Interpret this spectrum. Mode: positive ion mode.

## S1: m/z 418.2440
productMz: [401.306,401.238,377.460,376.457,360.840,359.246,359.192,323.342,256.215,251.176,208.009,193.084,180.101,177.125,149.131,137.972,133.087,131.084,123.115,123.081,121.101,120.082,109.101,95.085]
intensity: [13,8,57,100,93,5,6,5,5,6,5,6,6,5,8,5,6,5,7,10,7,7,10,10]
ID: Low-mass fragments fit 133.087 C6H13O3+, 121.101 C9H13+, 120.082 C8H10N+, 109.101 C8H13+, 95.085 C7H11+. RT 11.3 min.

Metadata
Organism: Homo sapiens
Mass spectrometer: LTQ Velos ETD
Material: blood plasma
Clinical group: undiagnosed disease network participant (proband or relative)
Method: LC-MS/MS lipidomics positive mode
Title: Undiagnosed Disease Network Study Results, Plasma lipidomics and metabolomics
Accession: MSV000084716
